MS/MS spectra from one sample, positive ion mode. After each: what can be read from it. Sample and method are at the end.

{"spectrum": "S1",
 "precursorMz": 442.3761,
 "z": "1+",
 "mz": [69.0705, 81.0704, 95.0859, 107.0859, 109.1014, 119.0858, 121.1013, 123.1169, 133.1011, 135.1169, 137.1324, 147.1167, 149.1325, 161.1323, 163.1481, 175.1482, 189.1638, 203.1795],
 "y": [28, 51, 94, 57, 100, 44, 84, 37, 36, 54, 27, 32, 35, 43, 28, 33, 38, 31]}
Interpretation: Composition C30H49O2+; not identified further. The selected precursor is its M+1 isotope peak. RT 6.5 min.

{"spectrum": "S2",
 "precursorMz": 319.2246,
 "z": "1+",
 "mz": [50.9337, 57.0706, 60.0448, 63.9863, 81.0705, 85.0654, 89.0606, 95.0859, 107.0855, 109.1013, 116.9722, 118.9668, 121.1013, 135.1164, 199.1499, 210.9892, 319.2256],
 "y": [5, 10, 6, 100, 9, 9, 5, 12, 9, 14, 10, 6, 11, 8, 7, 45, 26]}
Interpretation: Low-mass fragments fit 109.1013 C8H13+, 107.0855 C8H11+, 95.0859 C7H11+, 85.0654 C5H9O+, 81.0705 C6H9+, 60.0448 C2H6NO+. RT 6.3 min.

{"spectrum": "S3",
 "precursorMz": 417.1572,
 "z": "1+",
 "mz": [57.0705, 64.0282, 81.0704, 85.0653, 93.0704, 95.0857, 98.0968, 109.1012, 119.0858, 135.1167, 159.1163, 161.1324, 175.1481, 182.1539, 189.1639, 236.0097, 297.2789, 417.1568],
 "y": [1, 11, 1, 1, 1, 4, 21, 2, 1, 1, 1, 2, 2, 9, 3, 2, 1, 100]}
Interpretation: Low-mass fragments fit 161.1324 C12H17+, 119.0858 C9H11+, 109.1012 C8H13+, 98.0968 C6H12N+, 95.0857 C7H11+, 93.0704 C7H9+, 85.0653 C5H9O+, 81.0704 C6H9+, 57.0705 C4H9+. RT 6.5 min.

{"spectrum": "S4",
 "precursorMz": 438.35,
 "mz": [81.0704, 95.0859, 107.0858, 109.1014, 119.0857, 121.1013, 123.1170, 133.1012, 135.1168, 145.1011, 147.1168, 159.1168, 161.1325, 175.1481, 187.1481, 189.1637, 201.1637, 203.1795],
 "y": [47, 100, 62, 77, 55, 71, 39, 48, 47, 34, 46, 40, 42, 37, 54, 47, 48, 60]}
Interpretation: Low-mass fragments fit 161.1325 C12H17+, 159.1168 C12H15+, 147.1168 C11H15+, 145.1011 C11H13+, 133.1012 C10H13+, 123.1170 C9H15+, 119.0857 C9H11+, 109.1014 C8H13+, 107.0858 C8H11+, 95.0859 C7H11+, 81.0704 C6H9+. RT 6.4 min.

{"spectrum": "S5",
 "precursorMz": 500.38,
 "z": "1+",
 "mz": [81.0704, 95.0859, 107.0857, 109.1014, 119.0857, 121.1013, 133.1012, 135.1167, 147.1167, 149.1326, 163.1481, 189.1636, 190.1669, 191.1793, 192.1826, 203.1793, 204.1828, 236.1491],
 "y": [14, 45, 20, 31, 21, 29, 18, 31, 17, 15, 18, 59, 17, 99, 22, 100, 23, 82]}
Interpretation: Tentative composition C32H51O4+. The selected precursor is its M+1 isotope peak. RT 6.5 min.

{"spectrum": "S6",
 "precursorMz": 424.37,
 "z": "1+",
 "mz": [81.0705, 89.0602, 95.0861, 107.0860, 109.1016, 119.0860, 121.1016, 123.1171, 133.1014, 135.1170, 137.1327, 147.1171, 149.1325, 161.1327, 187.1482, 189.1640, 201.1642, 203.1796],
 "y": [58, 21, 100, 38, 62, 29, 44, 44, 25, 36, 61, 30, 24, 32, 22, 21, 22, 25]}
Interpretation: Low-mass fragments fit 161.1327 C12H17+, 149.1325 C11H17+, 147.1171 C11H15+, 137.1327 C10H17+, 133.1014 C10H13+, 123.1171 C9H15+, 119.0860 C9H11+, 109.1016 C8H13+, 107.0860 C8H11+, 95.0861 C7H11+, 89.0602 C4H9O2+, 81.0705 C6H9+. RT 6.6 min.

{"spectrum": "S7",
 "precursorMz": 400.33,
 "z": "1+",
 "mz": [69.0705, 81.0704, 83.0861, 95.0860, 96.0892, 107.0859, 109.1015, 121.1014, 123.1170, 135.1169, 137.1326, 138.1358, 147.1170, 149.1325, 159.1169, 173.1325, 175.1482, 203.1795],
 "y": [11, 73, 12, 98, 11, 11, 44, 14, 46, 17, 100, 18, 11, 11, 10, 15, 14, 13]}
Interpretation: Tentative composition C27H43O2+. The selected precursor is its M+1 isotope peak. RT 6.5 min.

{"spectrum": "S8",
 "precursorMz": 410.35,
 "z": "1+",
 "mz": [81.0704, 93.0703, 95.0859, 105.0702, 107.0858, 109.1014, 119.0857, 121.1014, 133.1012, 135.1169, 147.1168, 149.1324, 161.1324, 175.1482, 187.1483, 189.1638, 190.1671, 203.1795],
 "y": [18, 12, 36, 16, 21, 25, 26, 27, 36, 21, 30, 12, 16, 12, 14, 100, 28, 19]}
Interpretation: Composition C29H45O+; not identified further. The selected precursor is its M+1 isotope peak. RT 6.6 min.

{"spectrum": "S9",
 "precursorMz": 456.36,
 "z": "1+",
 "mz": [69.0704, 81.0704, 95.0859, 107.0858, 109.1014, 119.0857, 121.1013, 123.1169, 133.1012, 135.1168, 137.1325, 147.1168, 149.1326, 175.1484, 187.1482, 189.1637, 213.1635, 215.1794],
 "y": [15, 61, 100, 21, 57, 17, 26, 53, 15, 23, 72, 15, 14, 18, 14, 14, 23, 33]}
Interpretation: Low-mass fragments fit 149.1326 C11H17+, 147.1168 C11H15+, 137.1325 C10H17+, 133.1012 C10H13+, 123.1169 C9H15+, 119.0857 C9H11+, 109.1014 C8H13+, 107.0858 C8H11+, 95.0859 C7H11+, 81.0704 C6H9+, 69.0704 C5H9+. RT 6.3 min.

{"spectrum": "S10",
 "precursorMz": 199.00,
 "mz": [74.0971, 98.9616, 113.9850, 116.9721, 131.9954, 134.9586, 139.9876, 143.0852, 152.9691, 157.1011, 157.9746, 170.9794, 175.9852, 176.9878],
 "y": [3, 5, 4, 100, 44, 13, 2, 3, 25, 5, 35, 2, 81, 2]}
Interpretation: Reads as inorganic or metal-containing ion. RT 6.6 min.

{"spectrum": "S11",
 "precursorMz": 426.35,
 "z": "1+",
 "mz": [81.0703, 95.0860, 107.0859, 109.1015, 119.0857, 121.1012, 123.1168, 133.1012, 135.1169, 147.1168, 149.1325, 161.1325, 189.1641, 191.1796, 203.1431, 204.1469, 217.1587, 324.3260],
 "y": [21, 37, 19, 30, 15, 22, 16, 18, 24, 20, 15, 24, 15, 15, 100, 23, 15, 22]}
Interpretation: Low-mass fragments fit 161.1325 C12H17+, 149.1325 C11H17+, 147.1168 C11H15+, 133.1012 C10H13+, 123.1168 C9H15+, 119.0857 C9H11+, 109.1015 C8H13+, 107.0859 C8H11+, 95.0860 C7H11+, 81.0703 C6H9+. RT 6.5 min.

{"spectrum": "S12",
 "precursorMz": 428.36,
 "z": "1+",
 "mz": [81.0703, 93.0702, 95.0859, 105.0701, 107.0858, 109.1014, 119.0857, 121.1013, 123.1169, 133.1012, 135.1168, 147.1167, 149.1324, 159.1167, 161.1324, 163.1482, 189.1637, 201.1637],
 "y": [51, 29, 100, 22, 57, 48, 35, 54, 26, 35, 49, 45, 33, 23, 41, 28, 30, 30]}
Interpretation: Tentative composition C29H47O2+. The selected precursor is its M+1 isotope peak. RT 6.4 min.

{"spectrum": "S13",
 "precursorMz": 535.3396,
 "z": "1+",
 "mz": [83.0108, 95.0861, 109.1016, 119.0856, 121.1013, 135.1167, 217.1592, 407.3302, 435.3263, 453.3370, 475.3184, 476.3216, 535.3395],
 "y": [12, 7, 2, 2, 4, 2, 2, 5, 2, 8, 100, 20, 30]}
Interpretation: Low-mass fragments fit 95.0861 C7H11+. RT 6.6 min.

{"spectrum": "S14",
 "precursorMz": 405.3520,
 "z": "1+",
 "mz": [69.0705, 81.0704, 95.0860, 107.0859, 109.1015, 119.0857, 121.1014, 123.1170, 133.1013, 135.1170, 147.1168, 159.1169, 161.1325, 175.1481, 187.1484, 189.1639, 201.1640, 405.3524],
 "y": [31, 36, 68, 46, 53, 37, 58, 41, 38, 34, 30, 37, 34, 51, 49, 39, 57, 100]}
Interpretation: Low-mass fragments fit 161.1325 C12H17+, 159.1169 C12H15+, 147.1168 C11H15+, 133.1013 C10H13+, 123.1170 C9H15+, 119.0857 C9H11+, 109.1015 C8H13+, 107.0859 C8H11+, 95.0860 C7H11+, 81.0704 C6H9+, 69.0705 C5H9+. RT 6.6 min.

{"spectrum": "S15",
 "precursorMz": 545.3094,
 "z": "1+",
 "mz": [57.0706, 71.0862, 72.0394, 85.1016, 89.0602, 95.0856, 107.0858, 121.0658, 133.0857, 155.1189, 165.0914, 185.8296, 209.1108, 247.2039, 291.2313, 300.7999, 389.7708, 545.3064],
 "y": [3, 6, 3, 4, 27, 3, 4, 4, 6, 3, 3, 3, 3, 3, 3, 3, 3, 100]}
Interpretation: Low-mass fragments fit 165.0914 C10H13O2+, 133.0857 C6H13O3+, 107.0858 C8H11+, 95.0856 C7H11+, 89.0602 C4H9O2+, 85.1016 C6H13+. RT 6.5 min.

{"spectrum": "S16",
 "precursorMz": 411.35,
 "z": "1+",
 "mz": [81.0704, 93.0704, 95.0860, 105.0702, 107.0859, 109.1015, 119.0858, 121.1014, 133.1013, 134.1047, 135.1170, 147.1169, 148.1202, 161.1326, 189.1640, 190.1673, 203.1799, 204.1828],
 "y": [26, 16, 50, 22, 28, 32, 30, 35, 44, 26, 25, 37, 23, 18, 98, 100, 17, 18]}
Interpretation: Low-mass fragments fit 161.1326 C12H17+, 147.1169 C11H15+, 133.1013 C10H13+, 119.0858 C9H11+, 109.1015 C8H13+, 107.0859 C8H11+, 105.0702 C8H9+, 95.0860 C7H11+, 93.0704 C7H9+, 81.0704 C6H9+. RT 6.6 min.

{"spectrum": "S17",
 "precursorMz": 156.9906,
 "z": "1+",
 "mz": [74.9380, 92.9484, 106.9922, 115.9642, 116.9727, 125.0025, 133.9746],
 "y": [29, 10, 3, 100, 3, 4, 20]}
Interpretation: Reads as inorganic or metal-containing ion. RT 6.4 min.

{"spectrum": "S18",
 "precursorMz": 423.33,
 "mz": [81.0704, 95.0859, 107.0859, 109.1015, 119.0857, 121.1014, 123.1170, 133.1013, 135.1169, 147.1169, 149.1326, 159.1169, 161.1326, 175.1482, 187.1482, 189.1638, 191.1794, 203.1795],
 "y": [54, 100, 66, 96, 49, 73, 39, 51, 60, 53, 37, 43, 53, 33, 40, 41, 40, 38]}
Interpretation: Low-mass fragments fit 161.1326 C12H17+, 159.1169 C12H15+, 149.1326 C11H17+, 147.1169 C11H15+, 133.1013 C10H13+, 123.1170 C9H15+, 119.0857 C9H11+, 109.1015 C8H13+, 107.0859 C8H11+, 95.0859 C7H11+, 81.0704 C6H9+. RT 6.5 min.

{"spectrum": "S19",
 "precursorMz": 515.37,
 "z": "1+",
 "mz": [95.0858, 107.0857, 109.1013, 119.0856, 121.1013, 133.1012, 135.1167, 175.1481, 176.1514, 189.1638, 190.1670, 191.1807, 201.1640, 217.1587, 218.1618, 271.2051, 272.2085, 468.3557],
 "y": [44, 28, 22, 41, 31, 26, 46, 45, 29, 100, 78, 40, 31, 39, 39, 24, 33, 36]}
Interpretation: Low-mass fragments fit 133.1012 C10H13+, 119.0856 C9H11+, 109.1013 C8H13+, 107.0857 C8H11+, 95.0858 C7H11+. RT 6.6 min.

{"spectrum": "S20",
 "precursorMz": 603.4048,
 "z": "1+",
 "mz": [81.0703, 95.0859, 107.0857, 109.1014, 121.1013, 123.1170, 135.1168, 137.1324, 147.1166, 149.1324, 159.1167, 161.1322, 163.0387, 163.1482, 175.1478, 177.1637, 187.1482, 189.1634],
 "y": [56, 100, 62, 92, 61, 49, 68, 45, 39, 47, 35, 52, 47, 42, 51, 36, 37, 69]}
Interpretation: Low-mass fragments fit 163.1482 C12H19+, 161.1322 C12H17+, 159.1167 C12H15+, 149.1324 C11H17+, 147.1166 C11H15+, 137.1324 C10H17+, 123.1170 C9H15+, 109.1014 C8H13+, 107.0857 C8H11+, 95.0859 C7H11+, 81.0703 C6H9+. RT 6.4 min.

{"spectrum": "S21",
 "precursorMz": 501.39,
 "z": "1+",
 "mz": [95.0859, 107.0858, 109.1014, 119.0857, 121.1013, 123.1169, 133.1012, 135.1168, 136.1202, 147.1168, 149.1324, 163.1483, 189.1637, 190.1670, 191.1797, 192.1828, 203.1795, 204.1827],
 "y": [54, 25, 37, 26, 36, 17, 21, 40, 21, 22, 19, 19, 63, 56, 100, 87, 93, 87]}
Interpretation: Low-mass fragments fit 163.1483 C12H19+, 149.1324 C11H17+, 147.1168 C11H15+, 133.1012 C10H13+, 123.1169 C9H15+, 119.0857 C9H11+, 109.1014 C8H13+, 107.0858 C8H11+, 95.0859 C7H11+. RT 6.5 min.

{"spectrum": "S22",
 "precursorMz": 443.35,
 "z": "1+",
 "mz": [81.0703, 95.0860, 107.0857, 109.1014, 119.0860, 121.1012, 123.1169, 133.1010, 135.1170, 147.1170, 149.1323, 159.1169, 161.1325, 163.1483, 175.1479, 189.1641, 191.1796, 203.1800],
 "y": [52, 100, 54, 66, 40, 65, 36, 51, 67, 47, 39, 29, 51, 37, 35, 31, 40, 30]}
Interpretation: Low-mass fragments fit 163.1483 C12H19+, 161.1325 C12H17+, 159.1169 C12H15+, 149.1323 C11H17+, 147.1170 C11H15+, 133.1010 C10H13+, 123.1169 C9H15+, 119.0860 C9H11+, 109.1014 C8H13+, 107.0857 C8H11+, 95.0860 C7H11+, 81.0703 C6H9+. RT 6.5 min.

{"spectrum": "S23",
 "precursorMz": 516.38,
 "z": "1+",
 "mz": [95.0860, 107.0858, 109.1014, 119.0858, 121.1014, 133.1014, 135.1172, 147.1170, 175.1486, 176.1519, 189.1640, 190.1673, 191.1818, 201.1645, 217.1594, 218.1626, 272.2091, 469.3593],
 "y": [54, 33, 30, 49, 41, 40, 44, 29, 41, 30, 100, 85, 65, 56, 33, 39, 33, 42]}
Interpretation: Low-mass fragments fit 147.1170 C11H15+, 133.1014 C10H13+, 119.0858 C9H11+, 109.1014 C8H13+, 107.0858 C8H11+, 95.0860 C7H11+. RT 6.6 min.

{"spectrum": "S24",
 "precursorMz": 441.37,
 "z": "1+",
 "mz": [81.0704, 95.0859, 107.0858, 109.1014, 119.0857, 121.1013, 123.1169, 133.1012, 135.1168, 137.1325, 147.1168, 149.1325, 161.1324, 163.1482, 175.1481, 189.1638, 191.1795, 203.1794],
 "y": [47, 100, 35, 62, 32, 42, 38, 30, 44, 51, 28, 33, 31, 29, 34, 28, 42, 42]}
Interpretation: Low-mass fragments fit 163.1482 C12H19+, 161.1324 C12H17+, 149.1325 C11H17+, 147.1168 C11H15+, 137.1325 C10H17+, 133.1012 C10H13+, 123.1169 C9H15+, 119.0857 C9H11+, 109.1014 C8H13+, 107.0858 C8H11+, 95.0859 C7H11+, 81.0704 C6H9+. RT 6.3 min.

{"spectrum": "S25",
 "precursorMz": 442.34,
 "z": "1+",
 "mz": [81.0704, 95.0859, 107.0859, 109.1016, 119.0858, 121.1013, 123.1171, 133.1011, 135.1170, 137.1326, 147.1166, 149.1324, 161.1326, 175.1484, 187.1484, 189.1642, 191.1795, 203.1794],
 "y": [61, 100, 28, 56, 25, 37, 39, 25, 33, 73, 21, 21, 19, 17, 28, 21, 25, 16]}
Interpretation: Ion C29H45O3+, likely [M+H]+ of C29H44O3; structure open. The selected precursor is its M+1 isotope peak. RT 6.4 min.

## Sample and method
Sample origin: Euphorbiaceae
Acquired on: Q-Exactive Plus
Preparation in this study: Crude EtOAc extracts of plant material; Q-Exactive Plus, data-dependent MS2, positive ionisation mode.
Method: Q-Exactive Plus, ddMS2, positive mode
Extract: ethyl acetate
Material: plant crude extract
Setting: New Caledonia
Study: New Caledonian Euphorbiaceae part1
MassIVE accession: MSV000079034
